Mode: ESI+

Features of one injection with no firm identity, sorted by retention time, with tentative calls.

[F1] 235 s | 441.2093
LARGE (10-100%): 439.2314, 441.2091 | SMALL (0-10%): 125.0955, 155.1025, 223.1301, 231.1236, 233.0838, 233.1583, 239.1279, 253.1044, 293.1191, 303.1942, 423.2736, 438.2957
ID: Best ion formula, uncertain: C21H30N4NaO5+. Another ion of the same compound would help confirm this.

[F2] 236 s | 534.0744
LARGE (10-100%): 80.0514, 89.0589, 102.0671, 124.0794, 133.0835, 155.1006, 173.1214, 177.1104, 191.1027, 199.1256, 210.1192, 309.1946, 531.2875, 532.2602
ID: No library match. No confident formula. Low-mass fragments fit 89.0589 C4H9O2+.

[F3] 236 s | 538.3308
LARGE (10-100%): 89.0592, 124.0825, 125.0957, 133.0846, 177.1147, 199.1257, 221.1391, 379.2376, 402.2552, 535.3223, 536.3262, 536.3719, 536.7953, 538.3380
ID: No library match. No confident formula. Low-mass fragments fit 125.0957 C8H13O+, 89.0592 C4H9O2+.

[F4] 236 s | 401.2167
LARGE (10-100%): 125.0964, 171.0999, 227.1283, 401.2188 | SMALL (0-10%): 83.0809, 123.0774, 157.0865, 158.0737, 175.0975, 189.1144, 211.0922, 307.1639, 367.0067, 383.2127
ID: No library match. No confident formula. Low-mass fragments fit 125.0964 C8H13O+.

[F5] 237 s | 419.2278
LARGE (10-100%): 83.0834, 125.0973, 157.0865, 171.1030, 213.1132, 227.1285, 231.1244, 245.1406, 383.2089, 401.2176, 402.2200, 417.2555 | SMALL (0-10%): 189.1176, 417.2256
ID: Best ion formula, uncertain: C21H31N4O5+. This scan alone may not settle the call.
Fragment ions: 401.2176 C21H29N4O4+ loss of H2O | 383.2089 C21H27N4O3+ loss of 2 H2O | 245.1406 C15H19NO2+• | 231.1244 C12H15N4O+ | 227.1285 C13H15N4+ | 213.1132 C12H13N4+ | 171.1030 C12H13N+• | 157.0865 C8H13O3+

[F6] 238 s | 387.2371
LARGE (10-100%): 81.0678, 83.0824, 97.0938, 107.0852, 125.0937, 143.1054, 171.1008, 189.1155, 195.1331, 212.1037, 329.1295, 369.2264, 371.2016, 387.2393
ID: Best ion formula, uncertain: C20H35O7+. This scan alone may not settle the call.

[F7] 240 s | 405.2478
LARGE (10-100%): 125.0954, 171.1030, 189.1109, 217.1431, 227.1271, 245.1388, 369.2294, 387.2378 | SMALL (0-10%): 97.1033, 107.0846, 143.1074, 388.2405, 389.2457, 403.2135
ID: Best ion formula, uncertain: C20H37O8+.
Fragment ions: 387.2378 C20H35O7+ loss of H2O | 245.1388 C12H21O5+ | 227.1271 C12H19O4+ | 217.1431 C11H21O4+ | 189.1109 C9H17O4+ | 143.1074 C8H15O2+ | 125.0954 C8H13O+ | 107.0846 C8H11+

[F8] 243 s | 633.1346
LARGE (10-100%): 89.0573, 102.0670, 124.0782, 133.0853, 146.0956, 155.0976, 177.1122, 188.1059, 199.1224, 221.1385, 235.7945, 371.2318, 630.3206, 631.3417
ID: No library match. No confident formula. Low-mass fragments fit 146.0956 C10H12N+.

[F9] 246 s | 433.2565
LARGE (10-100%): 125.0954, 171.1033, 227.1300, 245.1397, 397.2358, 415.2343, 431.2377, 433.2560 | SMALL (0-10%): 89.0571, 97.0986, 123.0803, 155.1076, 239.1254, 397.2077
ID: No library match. No confident formula. Mass differences fit 2 H2O to 397.2358. Low-mass fragments fit 123.0803 C8H11O+.

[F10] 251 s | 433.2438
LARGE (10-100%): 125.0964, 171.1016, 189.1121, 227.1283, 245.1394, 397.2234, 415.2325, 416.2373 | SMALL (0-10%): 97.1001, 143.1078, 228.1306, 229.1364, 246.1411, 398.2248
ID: Best ion formula, uncertain: C21H37O9+. This scan alone may not settle the call.
Fragment ions: 415.2325 C21H35O8+ loss of H2O | 227.1283 C12H19O4+ | 189.1121 C9H17O4+ | 171.1016 C9H15O3+ | 125.0964 C8H13O+ | 97.1001 C7H13+

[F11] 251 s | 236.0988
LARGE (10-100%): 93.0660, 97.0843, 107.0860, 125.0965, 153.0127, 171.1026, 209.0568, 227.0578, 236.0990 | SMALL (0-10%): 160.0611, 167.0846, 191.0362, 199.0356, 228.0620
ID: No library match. No confident formula.

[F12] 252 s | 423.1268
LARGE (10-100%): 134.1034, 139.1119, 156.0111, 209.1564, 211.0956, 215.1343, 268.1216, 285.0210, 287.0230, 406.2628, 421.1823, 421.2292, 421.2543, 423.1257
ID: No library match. No confident formula. Low-mass fragments fit 139.1119 C9H15O+.

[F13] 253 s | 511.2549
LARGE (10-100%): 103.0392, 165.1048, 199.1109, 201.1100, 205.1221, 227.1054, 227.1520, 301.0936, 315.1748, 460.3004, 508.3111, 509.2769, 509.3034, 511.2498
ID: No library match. No confident formula. Low-mass fragments fit 103.0392 C4H7O3+.

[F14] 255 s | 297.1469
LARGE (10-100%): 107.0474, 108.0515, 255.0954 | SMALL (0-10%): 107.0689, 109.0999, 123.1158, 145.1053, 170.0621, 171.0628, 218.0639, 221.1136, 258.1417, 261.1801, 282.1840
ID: The ion is C19H21O3+. This scan alone may not settle the call. Some main peaks are unassigned, so the spectrum may be mixed.

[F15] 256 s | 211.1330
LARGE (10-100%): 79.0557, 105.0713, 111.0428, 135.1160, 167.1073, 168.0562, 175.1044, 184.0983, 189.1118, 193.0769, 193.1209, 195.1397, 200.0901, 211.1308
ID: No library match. No confident formula. Low-mass fragments fit 135.1160 C10H15+.

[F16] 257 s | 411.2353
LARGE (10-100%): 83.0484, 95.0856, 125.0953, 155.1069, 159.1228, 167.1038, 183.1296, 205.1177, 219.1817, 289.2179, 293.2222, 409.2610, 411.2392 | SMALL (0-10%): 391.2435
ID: Best ion formula, uncertain: C22H35O7+. This scan alone may not settle the call.

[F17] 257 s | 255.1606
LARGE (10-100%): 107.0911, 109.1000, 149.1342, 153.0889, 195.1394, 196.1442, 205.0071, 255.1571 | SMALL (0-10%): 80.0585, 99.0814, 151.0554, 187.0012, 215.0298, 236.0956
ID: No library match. No confident formula. Mass differences fit C2H4O2 to 195.1394.

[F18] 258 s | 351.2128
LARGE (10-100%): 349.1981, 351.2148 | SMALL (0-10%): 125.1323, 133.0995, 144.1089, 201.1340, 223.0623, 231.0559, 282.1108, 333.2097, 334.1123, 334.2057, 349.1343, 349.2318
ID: Best ion formula, uncertain: C18H32NaO5+. This scan alone may not settle the call.

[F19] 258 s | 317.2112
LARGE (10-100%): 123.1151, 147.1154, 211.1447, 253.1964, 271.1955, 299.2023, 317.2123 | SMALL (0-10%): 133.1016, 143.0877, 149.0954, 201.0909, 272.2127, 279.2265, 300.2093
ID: Ion C20H29O3+, likely [M+H]+ of C20H28O3; structure open.

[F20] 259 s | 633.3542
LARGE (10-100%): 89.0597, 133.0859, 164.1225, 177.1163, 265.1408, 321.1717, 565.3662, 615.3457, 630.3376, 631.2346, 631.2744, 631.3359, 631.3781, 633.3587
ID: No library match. No confident formula. Low-mass fragments fit 133.0859 C6H13O3+, 89.0597 C4H9O2+.

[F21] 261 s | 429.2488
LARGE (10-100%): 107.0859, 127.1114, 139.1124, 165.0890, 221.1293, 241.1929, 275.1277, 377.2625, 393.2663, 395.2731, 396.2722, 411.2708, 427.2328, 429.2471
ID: Best ion formula, uncertain: C22H37O8+. This scan alone may not settle the call. Some main peaks are unassigned, so the spectrum may be mixed.

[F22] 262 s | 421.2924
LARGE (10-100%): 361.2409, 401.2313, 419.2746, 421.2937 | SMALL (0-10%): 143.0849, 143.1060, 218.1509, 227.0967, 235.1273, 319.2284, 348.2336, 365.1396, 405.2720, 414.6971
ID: Best ion formula, uncertain: C25H41O5+. This scan alone may not settle the call.

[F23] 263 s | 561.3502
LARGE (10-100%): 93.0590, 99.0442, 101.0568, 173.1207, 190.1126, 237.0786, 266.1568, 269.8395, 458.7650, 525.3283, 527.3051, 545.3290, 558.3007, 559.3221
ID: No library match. No confident formula. Mass differences fit 2 H2O to 525.3283. Low-mass fragments fit 99.0442 C5H7O2+.

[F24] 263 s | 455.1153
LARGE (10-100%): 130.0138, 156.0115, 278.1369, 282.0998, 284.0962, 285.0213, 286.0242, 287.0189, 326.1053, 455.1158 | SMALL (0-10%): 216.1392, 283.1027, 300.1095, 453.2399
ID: Ion C19H24ClN4O5S+, likely [M+H]+ of C19H23ClN4O5S; structure open.
Ranked candidates for C19H23ClN4O5S [M+H]+: O=C(O)CCCCCCCC(=O)Nc1ccc(S(=O)(=O)Nc2ccc(Cl)nn2)cc1 (in silico) 18% | something else 82%
Fragment ions: 455.1158 precursor | 300.1095 C13H19ClN3O3+ | 282.0998 C13H17ClN3O2+ | 156.0115 C6H6NO2S+ | 130.0138 C4H4NO4+

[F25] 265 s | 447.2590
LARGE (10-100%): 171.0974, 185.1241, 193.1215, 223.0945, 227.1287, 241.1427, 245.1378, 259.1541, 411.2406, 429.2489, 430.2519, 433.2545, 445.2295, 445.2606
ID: Best ion formula, uncertain: C23H35N4O5+. This scan alone may not settle the call.
Ranked candidates for C23H34N4O5 [M+H]+: CC(C)(C)c1ccnc(NC2COC3C(NC(=O)CC4(CC(=O)O)CCCC4)COC23)n1 24% | something else 76%
Fragment ions: 429.2489 C23H33N4O4+ loss of H2O | 245.1378 C12H21O5+ | 241.1427 C13H21O4+ | 227.1287 C13H15N4+ | 223.0945 C10H13N3O3+• | 193.1215 C12H17O2+

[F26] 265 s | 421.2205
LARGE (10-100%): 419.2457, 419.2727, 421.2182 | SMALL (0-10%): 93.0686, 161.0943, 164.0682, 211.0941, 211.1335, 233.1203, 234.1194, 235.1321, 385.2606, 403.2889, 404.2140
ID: Best ion formula, uncertain: C21H34NaO7+. This scan alone may not settle the call.

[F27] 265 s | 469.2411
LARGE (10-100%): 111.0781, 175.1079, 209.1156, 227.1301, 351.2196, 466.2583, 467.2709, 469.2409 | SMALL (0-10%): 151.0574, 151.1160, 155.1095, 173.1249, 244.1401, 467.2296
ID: Best ion formula, uncertain: C23H34N4NaO5+. Another ion of the same compound would help confirm this.

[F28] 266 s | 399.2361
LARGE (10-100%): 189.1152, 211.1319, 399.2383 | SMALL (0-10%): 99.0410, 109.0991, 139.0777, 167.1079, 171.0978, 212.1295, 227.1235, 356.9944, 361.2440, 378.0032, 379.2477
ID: Best ion formula, uncertain: C21H35O7+. This scan alone may not settle the call.

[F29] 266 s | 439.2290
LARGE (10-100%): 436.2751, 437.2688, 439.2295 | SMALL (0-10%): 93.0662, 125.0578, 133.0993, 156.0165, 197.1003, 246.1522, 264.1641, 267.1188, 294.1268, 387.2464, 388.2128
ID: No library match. No confident formula.
